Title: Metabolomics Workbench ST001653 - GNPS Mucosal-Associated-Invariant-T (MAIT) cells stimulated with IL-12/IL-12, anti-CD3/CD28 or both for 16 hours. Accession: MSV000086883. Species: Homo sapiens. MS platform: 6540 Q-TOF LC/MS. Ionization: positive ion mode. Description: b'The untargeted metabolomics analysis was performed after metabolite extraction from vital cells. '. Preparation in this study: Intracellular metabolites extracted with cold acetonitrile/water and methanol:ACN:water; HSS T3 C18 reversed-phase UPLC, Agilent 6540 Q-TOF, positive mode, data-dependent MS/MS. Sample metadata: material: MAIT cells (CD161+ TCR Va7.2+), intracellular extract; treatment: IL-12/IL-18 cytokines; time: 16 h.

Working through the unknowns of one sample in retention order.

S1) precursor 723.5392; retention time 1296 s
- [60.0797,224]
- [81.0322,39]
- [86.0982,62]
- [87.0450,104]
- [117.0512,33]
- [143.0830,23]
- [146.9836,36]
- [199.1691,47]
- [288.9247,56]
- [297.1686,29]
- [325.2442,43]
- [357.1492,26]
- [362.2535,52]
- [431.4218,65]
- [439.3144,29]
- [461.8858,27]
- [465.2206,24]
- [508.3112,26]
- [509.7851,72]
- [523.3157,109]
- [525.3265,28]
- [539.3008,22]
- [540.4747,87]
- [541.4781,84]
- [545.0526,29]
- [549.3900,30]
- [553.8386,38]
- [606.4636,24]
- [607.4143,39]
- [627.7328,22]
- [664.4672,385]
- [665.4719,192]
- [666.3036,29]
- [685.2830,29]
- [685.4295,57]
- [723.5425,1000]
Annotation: C39H77N2NaO6P+; most likely C39H77N2O6P as [M+Na]+. No structure assigned. Estimated probability 0.75.
Fragment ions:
- m/z 723.5425 C39H77N2NaO6P+ precursor
- m/z 664.4672 C36H68NNaO6P+ (loss of C3H9N)
- m/z 523.3157 C27H49NaO6P+
- m/z 325.2442 C16H34N2NaO3+
- m/z 199.1691 C12H23O2+
- m/z 146.9836 C4H4O4P+

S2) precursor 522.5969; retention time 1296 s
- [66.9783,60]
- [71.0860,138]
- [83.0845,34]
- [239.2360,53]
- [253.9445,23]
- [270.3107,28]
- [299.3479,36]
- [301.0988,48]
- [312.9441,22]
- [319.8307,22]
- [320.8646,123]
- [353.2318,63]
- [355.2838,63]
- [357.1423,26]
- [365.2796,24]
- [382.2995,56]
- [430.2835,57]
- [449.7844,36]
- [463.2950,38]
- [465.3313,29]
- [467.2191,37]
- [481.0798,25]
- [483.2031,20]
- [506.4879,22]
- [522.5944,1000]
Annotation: Tentative composition C36H76N+.

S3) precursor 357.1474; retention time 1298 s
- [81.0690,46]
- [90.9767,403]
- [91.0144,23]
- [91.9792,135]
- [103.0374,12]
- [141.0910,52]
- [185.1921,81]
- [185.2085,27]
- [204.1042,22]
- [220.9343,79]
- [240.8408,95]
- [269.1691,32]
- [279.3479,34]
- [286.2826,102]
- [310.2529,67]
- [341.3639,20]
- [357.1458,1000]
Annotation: By mass alone: 141.0910 C8H13O2+, 81.0690 C6H9+. Formula: undetermined. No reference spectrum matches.

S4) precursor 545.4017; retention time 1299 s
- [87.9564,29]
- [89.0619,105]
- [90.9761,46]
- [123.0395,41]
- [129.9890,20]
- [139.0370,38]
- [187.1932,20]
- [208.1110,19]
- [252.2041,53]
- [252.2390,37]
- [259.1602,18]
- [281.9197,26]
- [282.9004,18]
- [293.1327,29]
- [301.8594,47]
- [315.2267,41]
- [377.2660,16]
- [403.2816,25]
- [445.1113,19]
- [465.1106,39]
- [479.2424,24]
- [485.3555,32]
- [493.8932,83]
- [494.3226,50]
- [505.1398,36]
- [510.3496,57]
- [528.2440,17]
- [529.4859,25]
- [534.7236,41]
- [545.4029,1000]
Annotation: Tentative composition C28H58NaO8+. Another ion of the same compound would help confirm this.

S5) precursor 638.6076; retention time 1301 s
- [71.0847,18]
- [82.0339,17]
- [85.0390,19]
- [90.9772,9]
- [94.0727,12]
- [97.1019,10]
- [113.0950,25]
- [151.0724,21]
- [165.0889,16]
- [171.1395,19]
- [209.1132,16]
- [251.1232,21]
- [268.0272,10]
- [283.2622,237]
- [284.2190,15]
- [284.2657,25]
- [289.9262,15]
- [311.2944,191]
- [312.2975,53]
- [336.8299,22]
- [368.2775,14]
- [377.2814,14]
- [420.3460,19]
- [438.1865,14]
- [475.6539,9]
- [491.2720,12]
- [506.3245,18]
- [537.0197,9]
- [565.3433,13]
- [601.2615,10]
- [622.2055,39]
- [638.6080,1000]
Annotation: Tentative composition C40H80NO4+. This scan alone may not settle the call. Estimated probability 0.77.
Fragment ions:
- m/z 638.6080 C40H80NO4+ precursor
- m/z 311.2944 C20H39O2+
- m/z 283.2622 C18H35O2+
- m/z 97.1019 C7H13+
- m/z 71.0847 C5H11+

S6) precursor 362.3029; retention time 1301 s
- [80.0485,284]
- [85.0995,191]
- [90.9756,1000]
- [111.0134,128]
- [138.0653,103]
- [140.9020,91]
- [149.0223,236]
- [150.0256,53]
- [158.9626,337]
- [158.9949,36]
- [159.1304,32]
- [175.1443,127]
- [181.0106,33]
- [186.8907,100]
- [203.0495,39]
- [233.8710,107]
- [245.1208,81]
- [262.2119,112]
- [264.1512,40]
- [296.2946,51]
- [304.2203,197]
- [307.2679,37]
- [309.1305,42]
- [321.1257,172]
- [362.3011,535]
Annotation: By mass alone: 138.0653 C6H8N3O+, 80.0485 C5H6N+. Formula: undetermined. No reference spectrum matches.

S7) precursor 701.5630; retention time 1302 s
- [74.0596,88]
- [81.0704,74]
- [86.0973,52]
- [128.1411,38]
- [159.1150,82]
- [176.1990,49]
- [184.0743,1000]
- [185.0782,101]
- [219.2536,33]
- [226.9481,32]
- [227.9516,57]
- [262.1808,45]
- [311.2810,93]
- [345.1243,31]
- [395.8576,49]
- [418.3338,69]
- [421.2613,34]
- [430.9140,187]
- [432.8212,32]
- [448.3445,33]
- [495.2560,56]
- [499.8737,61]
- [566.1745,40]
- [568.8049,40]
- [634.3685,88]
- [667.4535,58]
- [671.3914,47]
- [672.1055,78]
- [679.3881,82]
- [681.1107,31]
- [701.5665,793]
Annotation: By mass alone: 86.0973 C5H12N+, 81.0704 C6H9+, 74.0596 C3H8NO+. Formula: undetermined. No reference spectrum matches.

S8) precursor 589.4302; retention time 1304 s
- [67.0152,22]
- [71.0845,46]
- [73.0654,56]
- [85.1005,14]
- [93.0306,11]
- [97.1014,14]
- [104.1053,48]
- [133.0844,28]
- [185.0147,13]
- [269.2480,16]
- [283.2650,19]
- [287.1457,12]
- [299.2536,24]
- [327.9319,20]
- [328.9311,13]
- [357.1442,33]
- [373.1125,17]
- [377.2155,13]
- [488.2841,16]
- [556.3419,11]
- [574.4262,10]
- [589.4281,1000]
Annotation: By mass alone: 97.1014 C7H13+, 85.1005 C6H13+, 73.0654 C4H9O+, 71.0845 C5H11+. Formula: undetermined. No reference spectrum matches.
